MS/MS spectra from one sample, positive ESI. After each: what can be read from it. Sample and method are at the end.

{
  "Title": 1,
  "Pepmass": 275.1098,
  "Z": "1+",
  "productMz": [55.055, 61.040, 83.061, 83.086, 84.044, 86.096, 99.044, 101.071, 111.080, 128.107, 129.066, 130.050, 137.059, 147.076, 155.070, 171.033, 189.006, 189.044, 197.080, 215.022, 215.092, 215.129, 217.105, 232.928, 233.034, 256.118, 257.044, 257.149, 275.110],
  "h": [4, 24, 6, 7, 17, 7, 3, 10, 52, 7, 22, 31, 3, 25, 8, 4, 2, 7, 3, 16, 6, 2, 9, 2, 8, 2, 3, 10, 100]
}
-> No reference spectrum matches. No confident formula. Fragments with one fitting formula: 147.076 C5H11N2O3+, 130.050 C5H8NO3+, 129.066 C5H9N2O2+, 111.080 C7H11O+, 101.071 C4H9N2O+, 99.044 C5H7O2+, 86.096 C5H12N+, 84.044 C4H6NO+, 83.086 C6H11+, 83.061 C4H7N2+, 55.055 C4H7+. Observed at 1.2 min.

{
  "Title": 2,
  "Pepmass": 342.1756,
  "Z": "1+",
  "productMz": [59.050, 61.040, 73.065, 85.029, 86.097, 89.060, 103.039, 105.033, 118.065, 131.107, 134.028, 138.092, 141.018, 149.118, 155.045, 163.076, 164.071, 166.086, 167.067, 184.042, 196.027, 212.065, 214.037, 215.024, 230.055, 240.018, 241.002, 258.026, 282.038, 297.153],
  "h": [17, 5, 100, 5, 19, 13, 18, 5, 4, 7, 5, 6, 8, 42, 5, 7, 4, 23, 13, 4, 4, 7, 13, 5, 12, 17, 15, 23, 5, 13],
  "annotation": ["C3H7O+", "", "C4H9O+", "C4H5O2+", "", "C4H9O2+", "C4H7O3+", "C7H5O+", "", "C7H15O2+", "", "", "C6H5O4+", "C7H17O3+", "", "C10H11O2+", "C9H10NO2+", "C9H12NO2+", "", "", "", "", "", "", "", "", "", "", "", "C12H25O8+ (loss of CH3NO)"]
}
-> Best ion formula, uncertain: C13H28NO9+. (p = 0.59). Observed at 1.3 min.

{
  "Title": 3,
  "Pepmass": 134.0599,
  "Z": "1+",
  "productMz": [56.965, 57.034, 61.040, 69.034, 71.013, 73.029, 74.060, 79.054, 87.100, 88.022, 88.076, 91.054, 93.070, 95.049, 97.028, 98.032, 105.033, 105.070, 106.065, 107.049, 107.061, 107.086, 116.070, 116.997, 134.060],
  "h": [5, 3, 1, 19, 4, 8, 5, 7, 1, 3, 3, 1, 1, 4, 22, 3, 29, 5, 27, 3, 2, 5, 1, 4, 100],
  "annotation": ["", "C3H5O+ (loss of C5H3N)", "", "C4H5O+ (loss of C4H3N)", "", "", "", "C6H7+ (loss of C2HNO)", "", "", "", "C7H7+ (loss of HNCO)", "", "C6H7O+ (loss of C2HN)", "", "", "C7H5O+ (loss of CH3N)", "", "C7H8N+ (loss of CO)", "C7H7O+ (loss of HCN)", "", "", "", "", "precursor"]
}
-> Likely formula C8H7NO ([M+H]+, ion C8H8NO+). (p = 0.80). Observed at 1.3 min.
Structure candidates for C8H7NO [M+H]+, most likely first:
  2-Oxindole, O=C1Cc2ccccc2N1 19%
  3-hydroxyindole, Oc1c[nH]c2ccccc12 13%
  Mandelonitrile, N#CC(O)c1ccccc1 7%
  5-hydroxyindole, Oc1ccc2[nH]ccc2c1 3%
  none of these 58%

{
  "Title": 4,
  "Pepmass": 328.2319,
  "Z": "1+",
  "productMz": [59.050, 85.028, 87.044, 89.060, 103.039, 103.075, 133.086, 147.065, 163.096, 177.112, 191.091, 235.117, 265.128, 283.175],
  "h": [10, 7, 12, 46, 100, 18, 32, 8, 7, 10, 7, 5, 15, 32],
  "annotation": ["C3H7O+", "C4H5O2+", "C4H7O2+", "C4H9O2+", "C4H7O3+", "C5H11O2+", "C6H13O3+", "C6H11O4+", "C7H15O4+", "C8H17O4+", "", "", "", "C12H27O7+ (loss of C2H7N)"]
}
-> Likely formula C14H30O7 ([M+NH4]+, ion C14H34NO7+). Likely class: Organooxygen compounds. (p = 0.88). Observed at 1.3 min.

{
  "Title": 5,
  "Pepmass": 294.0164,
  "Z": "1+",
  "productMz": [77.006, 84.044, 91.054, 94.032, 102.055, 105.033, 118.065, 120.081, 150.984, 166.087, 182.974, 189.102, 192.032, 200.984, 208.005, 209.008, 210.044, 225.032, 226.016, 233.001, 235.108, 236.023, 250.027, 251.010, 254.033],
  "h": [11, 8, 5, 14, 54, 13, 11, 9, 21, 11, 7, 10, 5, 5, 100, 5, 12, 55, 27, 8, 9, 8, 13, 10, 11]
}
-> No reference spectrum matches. No confident formula. Neutral losses: HNCO to 251.010, CO2 to 250.027. Fragments with one fitting formula: 118.065 C8H8N+, 84.044 C4H6NO+. Observed at 1.5 min.

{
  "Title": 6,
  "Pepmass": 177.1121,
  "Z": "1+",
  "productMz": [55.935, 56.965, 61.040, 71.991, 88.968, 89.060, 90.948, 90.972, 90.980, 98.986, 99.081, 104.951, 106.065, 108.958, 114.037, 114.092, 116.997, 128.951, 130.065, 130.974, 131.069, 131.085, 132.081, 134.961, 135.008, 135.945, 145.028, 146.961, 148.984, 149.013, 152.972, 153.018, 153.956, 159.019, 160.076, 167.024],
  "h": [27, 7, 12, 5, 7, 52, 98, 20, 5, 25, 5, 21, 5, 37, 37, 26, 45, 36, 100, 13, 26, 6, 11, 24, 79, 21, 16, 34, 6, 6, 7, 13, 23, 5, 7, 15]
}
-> Best ion formula, uncertain: C8H17O4+. Much of the strong signal is not assigned to this ion. Observed at 1.5 min.

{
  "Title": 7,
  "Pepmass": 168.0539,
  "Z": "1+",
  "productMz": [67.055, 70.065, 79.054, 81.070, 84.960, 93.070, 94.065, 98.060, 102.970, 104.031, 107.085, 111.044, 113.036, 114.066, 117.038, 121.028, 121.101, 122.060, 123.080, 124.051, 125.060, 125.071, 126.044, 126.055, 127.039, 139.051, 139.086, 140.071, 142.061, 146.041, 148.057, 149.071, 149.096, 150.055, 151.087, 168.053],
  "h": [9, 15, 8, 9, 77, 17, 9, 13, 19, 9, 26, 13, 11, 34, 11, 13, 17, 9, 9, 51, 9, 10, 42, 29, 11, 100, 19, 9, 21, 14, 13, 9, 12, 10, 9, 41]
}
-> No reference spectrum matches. No confident formula. Neutral losses: C2H2O to 126.044. Fragments with one fitting formula: 127.039 C6H7O3+, 126.055 C6H8NO2+, 111.044 C6H7O2+, 98.060 C5H8NO+, 94.065 C6H8N+. Observed at 1.5 min.

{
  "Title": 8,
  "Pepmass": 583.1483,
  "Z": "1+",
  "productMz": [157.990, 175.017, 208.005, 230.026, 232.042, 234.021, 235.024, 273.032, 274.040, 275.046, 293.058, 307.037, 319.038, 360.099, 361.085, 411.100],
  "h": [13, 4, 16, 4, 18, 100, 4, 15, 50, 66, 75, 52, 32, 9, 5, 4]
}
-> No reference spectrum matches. Ranked ion formulas (unconfirmed): C26H33O11P2+ 0.12. Observed at 1.5 min.

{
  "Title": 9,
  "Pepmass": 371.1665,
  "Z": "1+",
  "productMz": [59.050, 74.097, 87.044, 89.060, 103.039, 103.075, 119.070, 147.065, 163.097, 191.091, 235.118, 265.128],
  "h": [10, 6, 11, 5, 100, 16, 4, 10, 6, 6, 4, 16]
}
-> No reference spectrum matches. Ranked ion formulas (unconfirmed): C16H28NaO8+ 0.22. Fragments with one fitting formula: 103.075 C5H11O2+, 103.039 C4H7O3+, 87.044 C4H7O2+, 74.097 C4H12N+, 59.050 C3H7O+. Observed at 1.6 min.

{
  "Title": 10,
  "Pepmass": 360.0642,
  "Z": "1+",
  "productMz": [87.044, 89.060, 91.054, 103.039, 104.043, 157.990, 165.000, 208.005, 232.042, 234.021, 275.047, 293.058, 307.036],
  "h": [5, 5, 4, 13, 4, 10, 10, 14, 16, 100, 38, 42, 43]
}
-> Reads as iron adduct ion (FeC15H18N3O4+). (p = 0.63). Observed at 1.6 min.

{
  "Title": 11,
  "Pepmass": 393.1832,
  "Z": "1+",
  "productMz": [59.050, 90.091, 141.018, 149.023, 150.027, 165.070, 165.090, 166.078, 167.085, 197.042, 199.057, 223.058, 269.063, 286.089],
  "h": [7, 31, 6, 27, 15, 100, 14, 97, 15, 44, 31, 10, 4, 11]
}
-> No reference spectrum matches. No confident formula. Fragments with one fitting formula: 90.091 C4H12NO+, 59.050 C3H7O+. Observed at 1.7 min.

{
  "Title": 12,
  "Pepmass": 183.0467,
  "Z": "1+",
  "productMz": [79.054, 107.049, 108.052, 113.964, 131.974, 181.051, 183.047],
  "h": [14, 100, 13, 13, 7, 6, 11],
  "annotation": ["C6H7+", "C7H7O+ (loss of C2H4OS)", "", "", "", "", "precursor"]
}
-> Best ion formula, uncertain: C9H11O2S+. (p = 0.61). Observed at 1.7 min.

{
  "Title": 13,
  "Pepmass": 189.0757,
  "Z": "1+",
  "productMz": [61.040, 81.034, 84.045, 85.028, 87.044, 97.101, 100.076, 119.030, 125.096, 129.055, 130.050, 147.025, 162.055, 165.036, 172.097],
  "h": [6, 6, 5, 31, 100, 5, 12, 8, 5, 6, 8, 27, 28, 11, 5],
  "annotation": ["", "C5H5O+", "", "C4H5O2+", "C4H7O2+", "", "", "", "", "C6H9O3+ (loss of C2H4O2)", "", "", "", "", ""]
}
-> Likely formula C8H12O5 ([M+H]+, ion C8H13O5+). (p = 0.70). Observed at 1.8 min.
Structure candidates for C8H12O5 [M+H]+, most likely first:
  (3-methoxy-3-oxopropyl) 3-oxobutanoate, COC(=O)CCOC(=O)CC(C)=O 14%
  2-acetyloxyethyl 3-oxobutanoate, CC(=O)CC(=O)OCCOC(C)=O 10%
  1,3-dioxolan-4-ylmethyl 3-oxobutanoate, CC(=O)CC(=O)OCC1COCO1 5%
  none of these 71%

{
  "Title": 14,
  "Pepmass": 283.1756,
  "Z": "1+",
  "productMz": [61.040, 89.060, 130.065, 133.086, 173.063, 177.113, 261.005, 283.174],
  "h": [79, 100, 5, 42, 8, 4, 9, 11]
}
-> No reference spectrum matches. Ranked ion formulas (unconfirmed): C13H23N4O3+ 0.43. Fragments with one fitting formula: 133.086 C6H13O3+, 89.060 C4H9O2+. Observed at 1.8 min.

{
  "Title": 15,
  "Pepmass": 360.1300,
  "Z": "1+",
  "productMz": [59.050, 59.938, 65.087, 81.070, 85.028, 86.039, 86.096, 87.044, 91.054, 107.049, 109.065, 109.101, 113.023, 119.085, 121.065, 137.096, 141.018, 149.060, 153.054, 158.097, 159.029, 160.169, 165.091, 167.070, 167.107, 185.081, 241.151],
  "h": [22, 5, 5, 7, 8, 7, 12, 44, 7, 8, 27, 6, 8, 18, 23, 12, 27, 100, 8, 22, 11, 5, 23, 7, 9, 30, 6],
  "annotation": ["C3H7O+", "", "", "C6H9+", "C4H5O2+", "", "", "C4H7O2+", "C7H7+", "C7H7O+", "C7H9O+", "C8H13+", "C5H5O3+", "C9H11+", "C8H9O+", "C9H13O+", "C6H5O4+", "C9H9O2+", "C8H9O3+", "C11H12N+", "C6H7O5+", "", "C10H13O2+", "C9H11O3+", "C10H15O2+", "C9H13O4+", ""]
}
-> Best ion formula, uncertain: C15H22NO9+. This scan alone may not settle the call. (p = 0.86). Observed at 1.8 min.

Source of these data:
Species: Homo sapiens
Mass spectrometer: Q Exactive
Study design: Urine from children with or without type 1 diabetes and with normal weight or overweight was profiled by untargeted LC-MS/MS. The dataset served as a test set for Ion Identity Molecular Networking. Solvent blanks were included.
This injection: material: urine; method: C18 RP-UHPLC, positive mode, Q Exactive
Data set: IIN - Seed Urine Data
MassIVE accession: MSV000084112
